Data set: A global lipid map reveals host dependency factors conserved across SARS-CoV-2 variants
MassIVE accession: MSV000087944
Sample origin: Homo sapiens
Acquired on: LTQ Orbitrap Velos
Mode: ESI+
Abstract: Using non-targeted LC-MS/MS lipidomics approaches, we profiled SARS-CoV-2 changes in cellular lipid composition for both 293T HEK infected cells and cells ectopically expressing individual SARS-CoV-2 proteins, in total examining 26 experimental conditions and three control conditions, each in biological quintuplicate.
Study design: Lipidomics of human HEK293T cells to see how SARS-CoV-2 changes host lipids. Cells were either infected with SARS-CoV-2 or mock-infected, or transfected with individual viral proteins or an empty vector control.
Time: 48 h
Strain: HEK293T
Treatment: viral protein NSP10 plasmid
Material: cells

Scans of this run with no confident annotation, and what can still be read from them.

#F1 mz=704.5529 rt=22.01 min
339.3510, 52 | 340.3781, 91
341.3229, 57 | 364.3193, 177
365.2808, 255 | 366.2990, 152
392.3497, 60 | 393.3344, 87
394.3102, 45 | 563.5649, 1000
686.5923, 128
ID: Tentative composition C39H77NO7P+. The selected precursor is its M+2 isotope peak.

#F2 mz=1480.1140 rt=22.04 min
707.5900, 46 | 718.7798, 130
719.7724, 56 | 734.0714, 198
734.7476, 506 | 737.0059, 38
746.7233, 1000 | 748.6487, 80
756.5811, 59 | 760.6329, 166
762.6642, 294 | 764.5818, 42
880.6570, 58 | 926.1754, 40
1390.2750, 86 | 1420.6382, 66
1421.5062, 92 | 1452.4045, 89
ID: Tentative composition C84H157N2O14P2+. This ion alone may not settle the call. Some main peaks are unassigned, so the spectrum may be mixed.

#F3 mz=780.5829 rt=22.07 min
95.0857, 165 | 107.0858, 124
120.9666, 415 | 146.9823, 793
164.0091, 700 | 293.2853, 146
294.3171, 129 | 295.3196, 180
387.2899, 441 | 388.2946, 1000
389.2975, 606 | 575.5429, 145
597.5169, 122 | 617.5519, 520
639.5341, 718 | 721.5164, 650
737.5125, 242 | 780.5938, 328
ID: Fragments with one fitting formula: 107.0858 C8H11+, 95.0857 C7H11+. No formula scored well. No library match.

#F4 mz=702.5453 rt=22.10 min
311.2740, 91 C23H35+ | 339.3318, 332
364.2781, 1000 | 390.2911, 85
392.3292, 399 C21H47NO3P+ | 684.5894, 217
ID: Ion formula C39H77NO7P+; adduct and structure open. Likely class: Glycerophospholipids. This scan alone may not settle the call.

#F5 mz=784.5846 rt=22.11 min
146.9824, 1000 C2H5NaO4P+ | 184.0741, 54
441.2396, 43 C21H39NaO6P+ | 579.5371, 418 C37H71O4+
601.5192, 520 | 725.5120, 224 C39H75NaO8P+ (loss of C3H9N)
784.5854, 95 C42H84NNaO8P+ (precursor)
ID: Tentative composition C42H84NNaO8P+. Likely class: Glycerophospholipids.

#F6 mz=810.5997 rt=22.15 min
146.9824, 1000 C2H5NaO4P+ | 184.0742, 29
467.2551, 35 | 605.5530, 455 C39H73O4+
627.5350, 669 | 751.5276, 247 C41H77NaO8P+ (loss of C3H9N)
810.6012, 111 C44H86NNaO8P+ (precursor)
ID: Ion formula C44H86NNaO8P+; adduct and structure open. This scan alone may not settle the call.

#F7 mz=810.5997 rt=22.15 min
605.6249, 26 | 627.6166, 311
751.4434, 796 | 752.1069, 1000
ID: Ion formula C44H86NNaO8P+; adduct and structure open. This scan alone may not settle the call. Some main peaks are unassigned, so the spectrum may be mixed.

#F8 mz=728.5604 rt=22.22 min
337.3162, 254 | 339.3475, 68
364.2976, 501 C19H43NO3P+ | 365.3572, 186
390.3459, 245 | 392.3304, 1000 C21H47NO3P+
710.6125, 229
ID: Tentative composition C41H79NO7P+. Likely class: Glycerophospholipids. This scan alone may not settle the call.

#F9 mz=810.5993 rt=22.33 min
627.6245, 234 | 751.6016, 1000 C43H85NaO6P+ (loss of CHNO2)
752.2312, 483
ID: Tentatively the lipid PC 36:1 (C44H86NO8P, [M+Na]+). This scan alone may not settle the call.

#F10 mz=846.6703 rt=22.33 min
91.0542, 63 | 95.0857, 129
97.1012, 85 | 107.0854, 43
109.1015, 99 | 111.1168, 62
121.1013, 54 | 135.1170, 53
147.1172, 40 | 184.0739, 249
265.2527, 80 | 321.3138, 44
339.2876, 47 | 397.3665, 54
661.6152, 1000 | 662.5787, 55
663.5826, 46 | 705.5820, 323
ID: Fragments with one fitting formula: 135.1170 C10H15+, 121.1013 C9H13+, 111.1168 C8H15+, 109.1015 C8H13+, 97.1012 C7H13+, 95.0857 C7H11+, 91.0542 C7H7+. No formula scored well. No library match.

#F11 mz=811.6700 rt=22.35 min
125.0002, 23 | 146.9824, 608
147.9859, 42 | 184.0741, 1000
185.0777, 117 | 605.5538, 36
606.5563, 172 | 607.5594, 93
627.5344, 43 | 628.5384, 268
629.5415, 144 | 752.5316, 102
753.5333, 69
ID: Lipid SM 42:3;O2 (C47H91N2O6P, [M+H]+); chains and positions are not fixed.

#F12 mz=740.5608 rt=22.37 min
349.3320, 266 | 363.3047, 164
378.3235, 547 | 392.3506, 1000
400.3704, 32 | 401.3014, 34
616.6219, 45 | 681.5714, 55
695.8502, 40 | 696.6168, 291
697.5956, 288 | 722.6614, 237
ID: Tentative composition C42H79NO7P+. This scan alone may not settle the call.

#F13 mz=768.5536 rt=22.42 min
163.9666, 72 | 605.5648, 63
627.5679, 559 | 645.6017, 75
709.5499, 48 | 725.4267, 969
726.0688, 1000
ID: Ion formula C41H80NNaO8P+; adduct and structure open. This scan alone may not settle the call. Some main peaks are unassigned, so the spectrum may be mixed.

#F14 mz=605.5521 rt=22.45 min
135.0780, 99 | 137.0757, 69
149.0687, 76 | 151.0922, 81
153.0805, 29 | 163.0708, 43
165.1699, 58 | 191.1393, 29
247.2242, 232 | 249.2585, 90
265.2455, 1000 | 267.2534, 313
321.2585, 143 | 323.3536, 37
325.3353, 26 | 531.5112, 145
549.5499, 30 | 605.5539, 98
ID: Tentative composition C39H73O4+. This scan alone may not settle the call. Some main peaks are unassigned, so the spectrum may be mixed.

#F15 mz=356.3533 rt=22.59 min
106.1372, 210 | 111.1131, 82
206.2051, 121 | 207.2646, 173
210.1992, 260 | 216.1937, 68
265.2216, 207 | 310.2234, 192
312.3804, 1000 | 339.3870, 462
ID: Ion formula C22H46NO2+; adduct and structure open.

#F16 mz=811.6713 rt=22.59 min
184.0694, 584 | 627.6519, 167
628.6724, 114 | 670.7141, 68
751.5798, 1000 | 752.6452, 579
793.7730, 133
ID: Tentative composition C47H92N2O6P+.

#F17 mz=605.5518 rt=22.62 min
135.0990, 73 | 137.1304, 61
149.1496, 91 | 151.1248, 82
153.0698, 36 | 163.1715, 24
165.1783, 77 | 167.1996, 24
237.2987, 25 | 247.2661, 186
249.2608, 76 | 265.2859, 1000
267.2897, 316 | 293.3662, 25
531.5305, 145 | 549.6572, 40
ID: Tentative composition C39H73O4+. This scan alone may not settle the call. Some main peaks are unassigned, so the spectrum may be mixed.

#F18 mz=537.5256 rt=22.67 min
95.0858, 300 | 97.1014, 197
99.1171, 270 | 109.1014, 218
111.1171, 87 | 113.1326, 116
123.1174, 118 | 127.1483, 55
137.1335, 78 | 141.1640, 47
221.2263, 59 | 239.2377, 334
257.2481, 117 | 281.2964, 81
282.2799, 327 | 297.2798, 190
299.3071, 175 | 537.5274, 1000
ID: Fragments with one fitting formula: 141.1640 C10H21+, 137.1335 C10H17+, 127.1483 C9H19+, 123.1174 C9H15+, 113.1326 C8H17+, 111.1171 C8H15+, 109.1014 C8H13+, 99.1171 C7H15+, 97.1014 C7H13+, 95.0858 C7H11+. No formula scored well. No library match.

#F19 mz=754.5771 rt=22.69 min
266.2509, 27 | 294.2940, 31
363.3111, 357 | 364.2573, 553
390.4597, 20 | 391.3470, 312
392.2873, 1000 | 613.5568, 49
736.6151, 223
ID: Tentative composition C43H81NO7P+.

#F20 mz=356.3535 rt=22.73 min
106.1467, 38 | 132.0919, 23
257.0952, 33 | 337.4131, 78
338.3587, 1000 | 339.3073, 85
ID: Tentative composition C22H46NO2+. Some main peaks are unassigned, so the spectrum may be mixed.

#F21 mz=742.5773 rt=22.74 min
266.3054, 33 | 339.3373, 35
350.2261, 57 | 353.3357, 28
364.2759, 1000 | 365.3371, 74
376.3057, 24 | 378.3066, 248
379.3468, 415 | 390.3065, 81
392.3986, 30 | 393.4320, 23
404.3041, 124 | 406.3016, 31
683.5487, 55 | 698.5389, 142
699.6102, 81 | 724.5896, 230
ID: Tentative composition C42H81NO7P+. This scan alone may not settle the call.

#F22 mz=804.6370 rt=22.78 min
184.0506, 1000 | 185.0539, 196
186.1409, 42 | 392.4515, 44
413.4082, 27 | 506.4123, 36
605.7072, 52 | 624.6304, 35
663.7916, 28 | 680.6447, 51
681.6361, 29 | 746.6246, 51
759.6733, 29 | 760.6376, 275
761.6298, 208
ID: Tentatively the lipid PC 37:1 (C45H88NO8P, [M+H]+). The selected precursor is its M+2 isotope peak.

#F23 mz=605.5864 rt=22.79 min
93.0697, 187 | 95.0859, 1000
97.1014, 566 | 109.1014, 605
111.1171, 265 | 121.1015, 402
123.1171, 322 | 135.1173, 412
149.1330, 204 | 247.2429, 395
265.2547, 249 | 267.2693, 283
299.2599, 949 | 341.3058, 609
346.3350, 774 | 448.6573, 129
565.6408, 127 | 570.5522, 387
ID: Reads as inorganic or metal-containing ion. This scan alone may not settle the call.

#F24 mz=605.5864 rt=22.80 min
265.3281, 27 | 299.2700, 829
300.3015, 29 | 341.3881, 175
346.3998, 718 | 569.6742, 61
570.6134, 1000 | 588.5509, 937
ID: Reads as inorganic or metal-containing ion.

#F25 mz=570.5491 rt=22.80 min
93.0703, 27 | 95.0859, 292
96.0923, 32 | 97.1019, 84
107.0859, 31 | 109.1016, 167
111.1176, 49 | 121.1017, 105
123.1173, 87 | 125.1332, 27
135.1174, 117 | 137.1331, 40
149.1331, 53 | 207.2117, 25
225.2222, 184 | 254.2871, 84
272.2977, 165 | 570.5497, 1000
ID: Fragments with one fitting formula: 149.1331 C11H17+, 137.1331 C10H17+, 135.1174 C10H15+, 125.1332 C9H17+, 123.1173 C9H15+, 121.1017 C9H13+, 111.1176 C8H15+, 109.1016 C8H13+, 107.0859 C8H11+, 97.1019 C7H13+, 95.0859 C7H11+, 93.0703 C7H9+. Ranked ion formulas (unconfirmed): C35H72NO4+ 0.28. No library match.
